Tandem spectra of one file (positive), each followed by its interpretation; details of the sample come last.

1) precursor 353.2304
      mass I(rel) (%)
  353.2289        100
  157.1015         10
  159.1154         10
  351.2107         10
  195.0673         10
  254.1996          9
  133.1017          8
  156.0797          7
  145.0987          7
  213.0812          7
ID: Ion formula probably C20H33O5+. A better scan would help confirm this. Observed at 4.7 min.

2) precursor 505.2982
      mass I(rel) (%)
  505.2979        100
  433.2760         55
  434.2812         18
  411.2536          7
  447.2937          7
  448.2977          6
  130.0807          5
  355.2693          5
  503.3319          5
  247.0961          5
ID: No confident match or formula. Observed at 4.8 min.

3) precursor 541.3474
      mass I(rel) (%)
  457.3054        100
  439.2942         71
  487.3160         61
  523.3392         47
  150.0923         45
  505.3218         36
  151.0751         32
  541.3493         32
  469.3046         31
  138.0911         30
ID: Precursor loses H2O to 523.3392, 3 H2O to 487.3160. C28H49N2O8+; most likely C28H48N2O8 as [M+H]+. No structure assigned. Observed at 4.8 min.

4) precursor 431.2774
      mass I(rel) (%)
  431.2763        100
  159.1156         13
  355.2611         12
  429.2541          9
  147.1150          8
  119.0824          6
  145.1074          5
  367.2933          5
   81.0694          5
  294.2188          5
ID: Ion formula probably C24H40NaO5+. Observed at 4.9 min.

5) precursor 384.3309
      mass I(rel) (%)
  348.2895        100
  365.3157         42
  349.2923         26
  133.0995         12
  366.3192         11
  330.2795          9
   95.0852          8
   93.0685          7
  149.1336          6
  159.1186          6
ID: By mass alone: 149.1336 C11H17+, 95.0852 C7H11+. Observed at 5.0 min.

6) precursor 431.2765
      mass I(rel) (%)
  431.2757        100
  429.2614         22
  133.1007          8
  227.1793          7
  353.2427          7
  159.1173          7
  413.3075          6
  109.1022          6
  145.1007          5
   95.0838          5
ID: Ion formula probably C24H40NaO5+. Observed at 5.0 min.

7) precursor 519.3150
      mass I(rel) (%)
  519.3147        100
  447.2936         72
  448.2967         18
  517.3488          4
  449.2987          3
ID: C24H48NaO10+; most likely C24H48O10 as [M+Na]+. No structure assigned. Observed at 5.0 min.
Chance of each structure for C24H48O10 [M+Na]+: 0.22 CC(O)COC(C)COC(C)COC(C)COC(C)COC(C)COC(C)COCCC(=O)O; 0.04 CC(O)COC(C)COC(C)COC(C)COC(C)COC(C)COC(C)COC(C)C(=O)O (in silico); 0.03 CCCCCCCOCCOCCOCCOCCOCCOCCOCCOCCC(=O)O; 0.03 CC(CO)OCC(C)OCC(C)OCC(C)OCC(C)OCC(C)OCC(C)OCCC(=O)O (in silico); 0.68 something else

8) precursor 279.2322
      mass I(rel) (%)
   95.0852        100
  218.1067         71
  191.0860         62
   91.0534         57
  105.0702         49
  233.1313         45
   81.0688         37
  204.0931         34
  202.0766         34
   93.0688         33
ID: Ion formula C18H31O2+; adduct and structure open. Much of the strong signal is not assigned to this ion. Observed at 5.1 min.

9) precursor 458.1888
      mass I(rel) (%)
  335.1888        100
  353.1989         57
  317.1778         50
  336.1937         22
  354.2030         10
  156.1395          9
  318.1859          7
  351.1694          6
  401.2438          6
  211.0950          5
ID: By mass alone: 156.1395 C9H18NO+. Observed at 5.1 min.

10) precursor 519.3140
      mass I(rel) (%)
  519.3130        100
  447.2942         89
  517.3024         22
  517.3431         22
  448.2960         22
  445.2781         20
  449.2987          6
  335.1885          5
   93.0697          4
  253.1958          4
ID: C24H48NaO10+; most likely C24H48O10 as [M+Na]+. No structure assigned. A better scan would help confirm this. Observed at 5.1 min.
Chance of each structure for C24H48O10 [M+Na]+: 0.16 CC(O)COC(C)COC(C)COC(C)COC(C)COC(C)COC(C)COCCC(=O)O; 0.03 CC(O)COC(C)COC(C)COC(C)COC(C)COC(C)COC(C)COC(C)C(=O)O (in silico); 0.81 something else

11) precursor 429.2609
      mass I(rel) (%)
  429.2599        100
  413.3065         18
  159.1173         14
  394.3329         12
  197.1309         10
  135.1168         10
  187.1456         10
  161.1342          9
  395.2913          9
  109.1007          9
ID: Ion formula probably C24H38NaO5+. A better scan would help confirm this. Observed at 5.2 min.

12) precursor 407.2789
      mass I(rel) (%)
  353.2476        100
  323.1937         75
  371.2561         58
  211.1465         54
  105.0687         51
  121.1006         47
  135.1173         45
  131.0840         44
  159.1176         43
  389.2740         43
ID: Precursor loses 2 H2O to 371.2561, 3 H2O to 353.2476. C24H39O5+; most likely C24H38O5 as [M+H]+. No structure assigned. Observed at 5.2 min.
Chance of each structure for C24H38O5 [M+H]+: 0.06 6alpha,7alpha-Dihydroxy-3-oxo-5beta-cholan-24-oic Acid, CC(CCC(=O)O)C1CCC2C3C(O)C(O)C4CC(=O)CCC4(C)C3CCC12C; 0.04 2beta,3beta-Dihydroxy-6-oxo-5alpha-cholan-24-oic Acid, CC(CCC(=O)O)C1CCC2C3CC(=O)C4CC(O)C(O)CC4(C)C3CCC12C; 0.90 something else

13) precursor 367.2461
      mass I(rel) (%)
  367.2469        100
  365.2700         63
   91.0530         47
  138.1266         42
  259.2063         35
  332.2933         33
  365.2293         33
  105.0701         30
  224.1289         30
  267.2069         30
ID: By mass alone: 105.0701 C8H9+. Observed at 5.3 min.

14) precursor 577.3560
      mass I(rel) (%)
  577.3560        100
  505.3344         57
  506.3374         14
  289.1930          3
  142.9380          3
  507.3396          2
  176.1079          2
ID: Ion formula probably C28H54N2O8P+. Another ion of the same compound would help confirm this. Observed at 5.3 min.

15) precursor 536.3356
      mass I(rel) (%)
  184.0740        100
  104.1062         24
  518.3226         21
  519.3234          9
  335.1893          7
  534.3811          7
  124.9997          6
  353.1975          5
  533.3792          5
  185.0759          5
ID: Precursor loses H2O to 518.3226. C26H51NO8P+; most likely C26H50NO8P as [M+H]+. No structure assigned. Observed at 5.3 min.

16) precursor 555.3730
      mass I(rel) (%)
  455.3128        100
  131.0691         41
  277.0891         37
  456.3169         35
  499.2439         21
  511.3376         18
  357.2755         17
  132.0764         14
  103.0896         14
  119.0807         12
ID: By mass alone: 119.0807 C4H11N2O2+. Observed at 5.3 min.

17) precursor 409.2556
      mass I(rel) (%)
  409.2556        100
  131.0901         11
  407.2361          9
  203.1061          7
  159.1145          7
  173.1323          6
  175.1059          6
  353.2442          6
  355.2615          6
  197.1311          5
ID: Ion formula probably C23H37O6+. The call may need more than this one scan. Observed at 5.3 min.

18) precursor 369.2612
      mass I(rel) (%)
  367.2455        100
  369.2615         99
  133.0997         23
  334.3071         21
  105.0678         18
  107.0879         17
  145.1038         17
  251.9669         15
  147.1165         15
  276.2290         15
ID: Ion formula probably C21H37O5+. A better scan would help confirm this. Observed at 5.4 min.

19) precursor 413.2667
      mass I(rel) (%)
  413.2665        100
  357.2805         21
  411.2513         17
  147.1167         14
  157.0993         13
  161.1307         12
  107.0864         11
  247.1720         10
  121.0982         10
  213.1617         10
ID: C24H38NaO4+; most likely C24H38O4 as [M+Na]+. No structure assigned. Observed at 5.5 min.
Chance of each structure for C24H38O4 [M+Na]+: 0.43 Apocholic acid, CC(CCC(=O)O)C1CCC2=C3CCC4CC(O)CCC4(C)C3CC(O)C21C; 0.57 something else

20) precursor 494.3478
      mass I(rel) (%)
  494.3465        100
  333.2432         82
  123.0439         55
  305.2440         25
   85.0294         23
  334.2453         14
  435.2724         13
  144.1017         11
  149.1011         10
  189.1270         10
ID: Precursor loses C3H9N to 435.2724. Ion formula probably C28H48NO6+. A better scan would help confirm this. Observed at 5.6 min.

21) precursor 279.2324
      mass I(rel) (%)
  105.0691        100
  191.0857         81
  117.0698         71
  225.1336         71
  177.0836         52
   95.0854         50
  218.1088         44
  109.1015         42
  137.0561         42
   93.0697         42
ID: Ion formula C18H31O2+; adduct and structure open. Much of the strong signal is not assigned to this ion. Observed at 5.7 min.

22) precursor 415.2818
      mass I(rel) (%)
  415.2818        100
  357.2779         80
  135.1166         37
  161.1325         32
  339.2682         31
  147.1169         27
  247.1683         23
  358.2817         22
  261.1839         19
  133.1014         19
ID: Likely ChenoDeoxyCholic acid, CC(CCC(=O)O)C1CCC2C3C(O)CC4CC(O)CCC4(C)C3CCC12C or a close isomer (C24H40O4, [M+Na]+). Observed at 5.7 min.
Chance of each structure for C24H40O4 [M+Na]+: 0.30 Deoxycholic acid, CC(CCC(=O)O)C1CCC2C3CCC4CC(O)CCC4(C)C3CC(O)C12C; 0.08 ChenoDeoxyCholic acid, CC(CCC(=O)O)C1CCC2C3C(O)CC4CC(O)CCC4(C)C3CCC12C; 0.05 CC(CCC(=O)O)C1CCC2C3CCC4CC(O)CCC4(C)C3C(O)CC12C; 0.03 CC(CCC(=O)O)C1CC(O)C2C3CCC4CC(O)CCC4(C)C3CCC12C; 0.54 something else

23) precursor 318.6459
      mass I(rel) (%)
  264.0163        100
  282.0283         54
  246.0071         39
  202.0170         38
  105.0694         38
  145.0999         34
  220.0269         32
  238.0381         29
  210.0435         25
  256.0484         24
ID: Unknown. Observed at 5.9 min.

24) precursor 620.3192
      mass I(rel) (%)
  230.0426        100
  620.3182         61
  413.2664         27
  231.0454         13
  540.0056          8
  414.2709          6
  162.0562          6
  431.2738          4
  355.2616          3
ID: Tentative formulas, best first: C29H51NO11P+, score 0.22. Observed at 5.9 min.

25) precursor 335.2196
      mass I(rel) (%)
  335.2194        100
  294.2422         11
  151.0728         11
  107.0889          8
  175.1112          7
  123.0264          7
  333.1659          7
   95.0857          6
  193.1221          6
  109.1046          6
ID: Ion formula probably C20H31O4+. The call may need more than this one scan. Observed at 5.9 min.

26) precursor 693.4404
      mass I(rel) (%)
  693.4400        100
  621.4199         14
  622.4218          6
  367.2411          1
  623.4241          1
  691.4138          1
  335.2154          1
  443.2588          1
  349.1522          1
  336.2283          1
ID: Ion formula probably C33H66NaO13+. Observed at 6.0 min.
Chance of each structure for C33H66O13 [M+Na]+: 0.49 CC(O)COC(C)COC(C)COC(C)COC(C)COC(C)COC(C)COC(C)COC(C)COC(C)COCCC(=O)O; 0.51 something else

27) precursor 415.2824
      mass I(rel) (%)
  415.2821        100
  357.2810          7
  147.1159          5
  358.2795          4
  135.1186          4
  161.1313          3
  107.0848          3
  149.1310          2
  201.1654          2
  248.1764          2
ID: Tentatively ChenoDeoxyCholic acid, CC(CCC(=O)O)C1CCC2C3C(O)CC4CC(O)CCC4(C)C3CCC12C or a related isomer (C24H40O4, [M+Na]+). Observed at 6.0 min.
Chance of each structure for C24H40O4 [M+Na]+: 0.07 Deoxycholic acid, CC(CCC(=O)O)C1CCC2C3CCC4CC(O)CCC4(C)C3CC(O)C12C; 0.06 CC(CCC(=O)O)C1CCC2C1C(C)CC1C2C(O)CC2CC(O)CCC21C; 0.03 ChenoDeoxyCholic acid, CC(CCC(=O)O)C1CCC2C3C(O)CC4CC(O)CCC4(C)C3CCC12C; 0.84 something else

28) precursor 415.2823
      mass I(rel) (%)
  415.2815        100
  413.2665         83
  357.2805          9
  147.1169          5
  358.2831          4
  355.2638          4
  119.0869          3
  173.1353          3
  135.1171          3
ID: Ion formula C24H40NaO4+; adduct and structure open. Observed at 6.1 min.

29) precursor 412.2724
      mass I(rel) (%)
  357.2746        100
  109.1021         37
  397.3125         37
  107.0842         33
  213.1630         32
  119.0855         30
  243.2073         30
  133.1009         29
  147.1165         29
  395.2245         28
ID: By mass alone: 147.1165 C11H15+, 133.1009 C10H13+, 119.0855 C9H11+, 109.1021 C8H13+. Observed at 6.1 min.

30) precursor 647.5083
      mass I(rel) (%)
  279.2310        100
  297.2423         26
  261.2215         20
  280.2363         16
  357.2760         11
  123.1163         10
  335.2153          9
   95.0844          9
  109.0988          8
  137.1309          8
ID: Ion formula probably C36H71O9+. A better scan would help confirm this. Observed at 6.1 min.
Chance of each structure for C36H70O9 [M+H]+: 0.10 O=C(O)CCCCCCCC(O)C(O)CCCCCCCCOC(=O)CCCCCCCC(O)C(O)CCCCCCCCO; 0.90 something else

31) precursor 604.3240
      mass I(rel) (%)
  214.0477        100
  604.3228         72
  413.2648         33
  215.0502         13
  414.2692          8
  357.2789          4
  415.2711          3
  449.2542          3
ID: Ion formula probably C34H47NNaO7+. Observed at 6.2 min.
Chance of each structure for C34H47NO7 [M+Na]+: 0.23 CC(CCC(=O)O)C1CCC2C3C(O)CC4CC(OC(=O)CC5C(=O)Nc6ccccc65)CCC4(C)C3CC(O)C12C (in silico); 0.77 something else

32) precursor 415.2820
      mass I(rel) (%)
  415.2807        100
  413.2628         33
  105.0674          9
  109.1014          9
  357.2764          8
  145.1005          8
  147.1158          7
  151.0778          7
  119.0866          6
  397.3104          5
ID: Ion formula probably C24H40NaO4+. Observed at 6.2 min.

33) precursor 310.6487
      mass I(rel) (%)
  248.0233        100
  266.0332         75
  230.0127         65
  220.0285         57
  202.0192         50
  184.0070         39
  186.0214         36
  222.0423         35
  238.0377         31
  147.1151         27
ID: Unassigned. Observed at 6.2 min.

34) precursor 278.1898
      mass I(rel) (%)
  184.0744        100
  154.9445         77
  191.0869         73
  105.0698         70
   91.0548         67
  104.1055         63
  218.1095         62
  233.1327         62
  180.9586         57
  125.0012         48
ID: Precursor loses C2H7N to 233.1327. By mass alone: 105.0698 C8H9+, 91.0548 C7H7+. Possible markers: 91.0548 (benzyl or tropylium). Observed at 6.4 min.

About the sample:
Organism: Mus musculus
Instrument: maXis
Study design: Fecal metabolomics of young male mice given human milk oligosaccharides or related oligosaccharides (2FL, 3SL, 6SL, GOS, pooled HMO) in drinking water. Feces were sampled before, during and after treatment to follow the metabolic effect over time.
Treatment stage: Treatment
Method: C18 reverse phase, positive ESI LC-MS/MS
Treatment: 2FL in drinking water
Material: feces
Time: day of treatment: d5
Accession: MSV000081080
